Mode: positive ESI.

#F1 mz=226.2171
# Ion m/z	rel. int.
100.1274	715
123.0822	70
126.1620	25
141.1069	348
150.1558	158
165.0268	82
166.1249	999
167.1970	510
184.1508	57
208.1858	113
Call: Tentative composition C14H28NO+. A better scan would help confirm this. RT = 1996 s

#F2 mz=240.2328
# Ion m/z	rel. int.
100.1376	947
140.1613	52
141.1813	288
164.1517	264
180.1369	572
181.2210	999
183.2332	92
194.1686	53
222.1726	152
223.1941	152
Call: Tentative composition C15H30NO+. A better scan would help confirm this. RT = 2001 s

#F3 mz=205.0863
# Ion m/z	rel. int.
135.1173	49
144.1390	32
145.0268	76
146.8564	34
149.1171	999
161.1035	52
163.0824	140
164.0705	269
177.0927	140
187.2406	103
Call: Tentative composition C12H13O3+. A better scan would help confirm this. Much of the strong signal is not assigned to this ion. RT = 2023 s

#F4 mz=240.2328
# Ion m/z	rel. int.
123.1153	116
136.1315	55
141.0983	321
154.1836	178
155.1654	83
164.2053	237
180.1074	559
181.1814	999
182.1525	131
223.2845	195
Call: Tentative composition C15H30NO+. A better scan would help confirm this. RT = 1978 s

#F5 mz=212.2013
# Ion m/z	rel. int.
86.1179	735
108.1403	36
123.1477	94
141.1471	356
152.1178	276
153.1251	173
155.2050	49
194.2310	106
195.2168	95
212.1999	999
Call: Tentative composition C13H26NO+. A better scan would help confirm this. RT = 1999 s

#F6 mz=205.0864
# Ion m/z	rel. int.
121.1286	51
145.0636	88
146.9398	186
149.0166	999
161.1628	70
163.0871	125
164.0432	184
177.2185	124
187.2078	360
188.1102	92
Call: Tentative composition C12H13O3+. A better scan would help confirm this. Much of the strong signal is not assigned to this ion. RT = 1977 s

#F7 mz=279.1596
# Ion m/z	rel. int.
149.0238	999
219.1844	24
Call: C16H23O4+; most likely C16H22O4 as [M+H]+. No structure assigned. Class: Benzene and substituted derivatives. Estimated probability 0.89. RT = 1991 s.
Possible structures for C16H22O4 [M+H]+ (probability): Dibutyl phthalate, CCCCOC(=O)c1ccccc1C(=O)OCCCC: 34% | Diisobutyl phthalate, CC(C)COC(=O)c1ccccc1C(=O)OCC(C)C: 7% | Octyl hydrogen phthalate, CCCCCCCCOC(=O)c1ccccc1C(=O)O: 7% | not listed: 52%

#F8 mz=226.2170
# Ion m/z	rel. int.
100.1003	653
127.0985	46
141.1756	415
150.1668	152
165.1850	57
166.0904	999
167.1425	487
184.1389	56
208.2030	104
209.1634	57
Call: Losses from the precursor: C3H9N to 167.1425. Tentative composition C14H28NO+. A better scan would help confirm this. RT = 1972 s

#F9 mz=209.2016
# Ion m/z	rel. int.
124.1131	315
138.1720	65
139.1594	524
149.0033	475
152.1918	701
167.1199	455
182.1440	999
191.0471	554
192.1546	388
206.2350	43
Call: Tentative composition C13H25N2+. A better scan would help confirm this. RT = 2016 s

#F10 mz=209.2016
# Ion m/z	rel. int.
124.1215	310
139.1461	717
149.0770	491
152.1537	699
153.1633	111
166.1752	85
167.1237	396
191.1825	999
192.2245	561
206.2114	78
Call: Reads as siloxane background ion. A better scan would help confirm this. Estimated probability 0.93. RT = 2038 s

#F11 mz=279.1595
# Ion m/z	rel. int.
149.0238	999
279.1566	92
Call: C16H23O4+; most likely C16H22O4 as [M+H]+. No structure assigned. Class: Benzene and substituted derivatives. Estimated probability 0.83. RT = 2037 s.
Possible structures for C16H22O4 [M+H]+ (probability): Dibutyl phthalate, CCCCOC(=O)c1ccccc1C(=O)OCCCC: 34% | Diisobutyl phthalate, CC(C)COC(=O)c1ccccc1C(=O)OCC(C)C: 5% | Octyl hydrogen phthalate, CCCCCCCCOC(=O)c1ccccc1C(=O)O: 5% | not listed: 56%

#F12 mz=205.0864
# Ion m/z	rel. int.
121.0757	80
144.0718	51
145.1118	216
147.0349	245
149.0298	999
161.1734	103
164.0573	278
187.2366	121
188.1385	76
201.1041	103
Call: Tentative composition C12H13O3+. A better scan would help confirm this. Much of the strong signal is not assigned to this ion. RT = 2000 s

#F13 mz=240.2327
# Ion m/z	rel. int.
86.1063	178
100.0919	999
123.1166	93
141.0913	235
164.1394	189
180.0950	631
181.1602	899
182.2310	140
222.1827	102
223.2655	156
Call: Losses from the precursor: C3H9N to 181.1602. Tentative composition C15H30NO+. RT = 2024 s

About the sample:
Sample origin: Homo sapiens
Mass spectrometer: LTQ Velos ETD
Study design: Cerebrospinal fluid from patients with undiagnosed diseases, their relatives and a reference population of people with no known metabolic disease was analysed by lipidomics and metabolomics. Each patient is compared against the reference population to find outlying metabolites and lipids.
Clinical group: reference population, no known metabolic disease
Material: cerebrospinal fluid
Method: LC-MS/MS lipidomics, positive mode
Title: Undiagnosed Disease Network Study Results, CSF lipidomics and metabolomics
